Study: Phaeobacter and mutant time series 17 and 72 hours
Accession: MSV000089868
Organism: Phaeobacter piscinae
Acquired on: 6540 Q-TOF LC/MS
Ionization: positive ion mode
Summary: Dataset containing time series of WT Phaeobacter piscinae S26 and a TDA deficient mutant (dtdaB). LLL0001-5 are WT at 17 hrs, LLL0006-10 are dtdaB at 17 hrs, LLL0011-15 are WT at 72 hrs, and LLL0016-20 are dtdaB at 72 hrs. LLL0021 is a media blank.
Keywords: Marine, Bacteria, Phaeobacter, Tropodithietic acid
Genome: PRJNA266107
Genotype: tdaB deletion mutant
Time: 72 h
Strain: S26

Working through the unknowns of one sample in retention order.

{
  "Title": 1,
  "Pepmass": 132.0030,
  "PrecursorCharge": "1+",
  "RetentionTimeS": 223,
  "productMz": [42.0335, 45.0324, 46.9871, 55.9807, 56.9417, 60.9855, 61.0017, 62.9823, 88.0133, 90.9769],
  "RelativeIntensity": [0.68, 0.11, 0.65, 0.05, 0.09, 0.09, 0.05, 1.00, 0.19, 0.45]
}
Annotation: Likely inorganic or metal-containing ion. Estimated probability 0.80.

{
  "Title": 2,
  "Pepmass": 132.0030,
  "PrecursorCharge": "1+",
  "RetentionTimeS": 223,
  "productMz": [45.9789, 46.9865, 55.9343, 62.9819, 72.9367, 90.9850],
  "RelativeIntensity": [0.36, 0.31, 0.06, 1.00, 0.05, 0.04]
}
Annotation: Likely inorganic or metal-containing ion. Estimated probability 0.80.

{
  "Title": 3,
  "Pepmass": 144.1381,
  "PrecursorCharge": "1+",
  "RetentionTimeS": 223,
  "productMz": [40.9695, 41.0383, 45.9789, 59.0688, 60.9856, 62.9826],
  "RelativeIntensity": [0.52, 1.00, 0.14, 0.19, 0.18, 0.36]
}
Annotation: Composition C8H18NO+; not identified further. Much of the strong signal is not assigned to this ion.

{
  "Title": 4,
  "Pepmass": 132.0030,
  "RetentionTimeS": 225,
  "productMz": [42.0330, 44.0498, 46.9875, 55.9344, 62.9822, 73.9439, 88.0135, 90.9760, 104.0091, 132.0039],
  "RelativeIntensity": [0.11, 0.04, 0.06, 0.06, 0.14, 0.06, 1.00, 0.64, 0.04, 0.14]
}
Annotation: Likely inorganic or metal-containing ion. This scan alone may not settle the call. Estimated probability 0.78.

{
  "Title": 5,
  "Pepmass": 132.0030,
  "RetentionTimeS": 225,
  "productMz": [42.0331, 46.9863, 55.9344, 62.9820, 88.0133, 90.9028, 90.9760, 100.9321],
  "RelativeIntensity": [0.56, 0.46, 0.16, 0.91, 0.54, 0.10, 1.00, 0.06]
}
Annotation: Likely inorganic or metal-containing ion. Estimated probability 0.80.

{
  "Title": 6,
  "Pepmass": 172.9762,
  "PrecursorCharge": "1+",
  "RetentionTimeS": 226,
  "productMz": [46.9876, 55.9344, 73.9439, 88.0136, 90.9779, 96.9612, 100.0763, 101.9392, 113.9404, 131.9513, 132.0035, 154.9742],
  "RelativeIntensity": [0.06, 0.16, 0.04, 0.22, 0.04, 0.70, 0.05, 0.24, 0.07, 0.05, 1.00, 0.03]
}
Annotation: Likely inorganic or metal-containing ion. Estimated probability 0.80.

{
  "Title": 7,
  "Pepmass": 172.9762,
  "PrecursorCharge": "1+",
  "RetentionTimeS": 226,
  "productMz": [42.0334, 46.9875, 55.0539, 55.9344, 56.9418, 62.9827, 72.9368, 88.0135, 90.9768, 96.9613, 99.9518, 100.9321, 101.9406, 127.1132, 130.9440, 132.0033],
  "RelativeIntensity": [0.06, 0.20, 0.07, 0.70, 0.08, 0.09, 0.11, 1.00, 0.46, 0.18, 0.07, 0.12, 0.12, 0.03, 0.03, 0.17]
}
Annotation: Likely inorganic or metal-containing ion. Estimated probability 0.80.

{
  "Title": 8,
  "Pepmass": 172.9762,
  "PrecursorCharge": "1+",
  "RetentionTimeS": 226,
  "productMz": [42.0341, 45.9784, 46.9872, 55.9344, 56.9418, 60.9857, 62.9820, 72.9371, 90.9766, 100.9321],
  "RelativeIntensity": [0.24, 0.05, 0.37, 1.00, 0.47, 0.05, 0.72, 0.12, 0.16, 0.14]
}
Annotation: Likely inorganic or metal-containing ion. Estimated probability 0.80.

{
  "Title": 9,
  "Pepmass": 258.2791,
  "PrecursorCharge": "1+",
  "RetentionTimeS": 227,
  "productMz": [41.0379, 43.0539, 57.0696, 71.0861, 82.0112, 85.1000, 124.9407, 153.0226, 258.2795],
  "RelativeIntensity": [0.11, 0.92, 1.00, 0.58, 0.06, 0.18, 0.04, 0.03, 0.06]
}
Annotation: Best ion formula, uncertain: C16H36NO+. Estimated probability 0.83.
Peak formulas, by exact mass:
  41.0379: C3H5+
  43.0539: C3H7+
  57.0696: C4H9+
  71.0861: C5H11+
  85.1000: C6H13+
  258.2795: C16H36NO+ precursor

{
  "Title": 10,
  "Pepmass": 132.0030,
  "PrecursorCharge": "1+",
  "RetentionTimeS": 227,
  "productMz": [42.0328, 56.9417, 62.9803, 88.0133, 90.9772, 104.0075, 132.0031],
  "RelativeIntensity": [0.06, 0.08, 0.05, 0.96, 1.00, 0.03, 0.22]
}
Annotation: Likely inorganic or metal-containing ion. This scan alone may not settle the call. Estimated probability 0.78.

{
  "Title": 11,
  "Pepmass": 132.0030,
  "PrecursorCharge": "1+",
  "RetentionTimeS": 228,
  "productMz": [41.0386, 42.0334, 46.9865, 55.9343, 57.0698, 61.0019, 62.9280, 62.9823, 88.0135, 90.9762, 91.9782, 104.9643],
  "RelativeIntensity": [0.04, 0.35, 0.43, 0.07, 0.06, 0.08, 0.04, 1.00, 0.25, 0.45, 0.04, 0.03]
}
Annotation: Likely inorganic or metal-containing ion. Estimated probability 0.80.

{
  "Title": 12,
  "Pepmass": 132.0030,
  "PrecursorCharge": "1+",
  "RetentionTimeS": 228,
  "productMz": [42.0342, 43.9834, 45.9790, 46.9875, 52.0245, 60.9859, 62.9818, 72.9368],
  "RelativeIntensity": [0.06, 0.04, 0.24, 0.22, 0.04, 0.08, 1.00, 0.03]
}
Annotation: Likely inorganic or metal-containing ion. Estimated probability 0.80.

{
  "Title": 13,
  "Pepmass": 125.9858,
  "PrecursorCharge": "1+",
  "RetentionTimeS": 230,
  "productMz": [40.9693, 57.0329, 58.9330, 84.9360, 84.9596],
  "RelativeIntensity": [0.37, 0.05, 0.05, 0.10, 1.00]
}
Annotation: Likely inorganic or metal-containing ion. Estimated probability 0.80.

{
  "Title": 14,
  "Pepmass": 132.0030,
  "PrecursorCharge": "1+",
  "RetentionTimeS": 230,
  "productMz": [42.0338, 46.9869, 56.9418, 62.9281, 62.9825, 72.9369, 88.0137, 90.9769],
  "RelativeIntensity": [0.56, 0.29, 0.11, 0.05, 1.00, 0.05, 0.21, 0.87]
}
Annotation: Likely inorganic or metal-containing ion. Estimated probability 0.80.

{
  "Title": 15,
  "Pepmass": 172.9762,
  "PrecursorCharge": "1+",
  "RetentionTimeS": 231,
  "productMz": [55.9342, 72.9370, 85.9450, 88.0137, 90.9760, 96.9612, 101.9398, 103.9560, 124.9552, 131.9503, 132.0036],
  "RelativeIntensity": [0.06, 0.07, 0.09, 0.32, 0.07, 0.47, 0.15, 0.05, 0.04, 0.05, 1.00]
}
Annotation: Likely inorganic or metal-containing ion. Estimated probability 0.80.

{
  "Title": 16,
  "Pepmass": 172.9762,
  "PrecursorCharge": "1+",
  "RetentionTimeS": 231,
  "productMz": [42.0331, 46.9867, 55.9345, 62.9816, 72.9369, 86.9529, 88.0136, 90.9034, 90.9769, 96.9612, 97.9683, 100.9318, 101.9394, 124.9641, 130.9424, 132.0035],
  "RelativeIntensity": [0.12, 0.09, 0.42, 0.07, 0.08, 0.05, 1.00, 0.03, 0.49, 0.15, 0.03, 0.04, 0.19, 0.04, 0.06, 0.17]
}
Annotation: Likely inorganic or metal-containing ion. Estimated probability 0.80.
